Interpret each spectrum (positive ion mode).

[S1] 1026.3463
strong (>30%): 163.0387 [C9H7O3+] 165.0545 [C9H9O3+] 325.0903
medium (5-30%): 111.0443 [C6H7O2+] 151.0389 [C8H7O3+] 190.0356 [C6H8NO6+] 225.0762 [C11H13O5+] 275.0916 [C15H15O5+] 323.1864 [C18H27O5+] 531.1756 560.9675 745.5649 848.6920 962.3076
Annotation: Ion formula probably C46H60NO25+. Observed at 5.1 min.

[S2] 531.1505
strong (>30%): 137.0596 [C8H9O2+] 307.0961 [C19H15O4+] 321.1111 [C20H17O4+]
medium (5-30%): 161.0590 [C10H9O2+] 165.0544 [C9H9O3+] 215.0703 [C13H11O3+] 279.1007 [C18H15O3+] 289.0854 [C19H13O3+] 301.0852 [C20H13O3+] 309.1119 [C19H17O4+] 323.1299 327.1216 [C19H19O5+] 339.1210 351.1218 [C21H19O5+ loss of C5H8O7]
Annotation: Likely formula C26H26O12 ([M+H]+, ion C26H27O12+). This scan alone may not settle the call. Observed at 5.7 min.

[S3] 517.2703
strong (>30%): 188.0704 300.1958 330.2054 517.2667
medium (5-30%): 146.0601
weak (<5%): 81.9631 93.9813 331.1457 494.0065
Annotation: Tentative formulas, best first: C31H37N2O5+ (score 0.41, explains 82%). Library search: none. Observed at 5.3 min.

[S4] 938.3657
strong (>30%): 165.0544 [C9H9O3+]
medium (5-30%): 151.0387 [C8H7O3+] 193.0482 225.0746 295.0819 [C14H15O7+] 428.2683
weak (<5%): 108.9088 136.8293 165.0904 258.1753 622.6474 745.5823 756.2051
Annotation: Likely formula C44H56O21 ([M+NH4]+, ion C44H60NO21+). This scan alone may not settle the call. Observed at 5.7 min.

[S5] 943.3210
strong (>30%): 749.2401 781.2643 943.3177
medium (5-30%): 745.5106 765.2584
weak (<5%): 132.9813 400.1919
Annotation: Composition C44H56NaO21+; not identified further. Another ion of the same compound would help confirm this. Observed at 5.6 min.

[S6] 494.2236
strong (>30%): 155.0699 [C8H11O3+] 169.0856 [C9H13O3+] 211.0958 [C11H15O4+] 229.1059
medium (5-30%): 123.0800 [C8H11O+] 137.0595 [C8H9O2+] 151.0750 [C9H11O2+] 179.0699 [C10H11O3+] 183.1014 [C10H15O3+] 193.0852 [C11H13O3+] 197.0807 [C10H13O4+] 215.0916 [C10H15O5+] 325.9498 452.6515
Annotation: Likely formula C21H32O12 ([M+NH4]+, ion C21H36NO12+). Observed at 5.5 min.

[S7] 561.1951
strong (>30%): 561.1935 [C26H34NaO12+ (precursor)]
medium (5-30%): 201.0511 202.0601 [C10H11NaO3+•] 364.1129 [C16H21NaO8+•] 399.1411 [C20H24NaO7+ loss of C6H10O5]
weak (<5%): 108.9874 137.0596 [C8H9O2+] 262.9609 371.1477
Annotation: Likely formula C26H34O12 ([M+Na]+, ion C26H34NaO12+). Observed at 5.1 min.
Possible structures for C26H34O12 [M+Na]+ (probability): Citrusin A, COc1cc(C=CCO)ccc1OC(CO)C(O)c1ccc(OC2OC(CO)C(O)C(O)C2O)c(OC)c1 (17%); other (83%)

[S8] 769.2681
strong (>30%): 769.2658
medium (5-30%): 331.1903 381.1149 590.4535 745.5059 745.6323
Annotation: Composition C37H46NaO16+; not identified further. This scan alone may not settle the call. Observed at 5.1 min.

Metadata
Organism or sample type: Osmanthus fragrans
MS platform: Orbitrap Fusion
Setting: botanical garden, adult live plants
Material: stem
Dataset: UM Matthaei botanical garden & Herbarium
Keywords: Plant peptides
Accession: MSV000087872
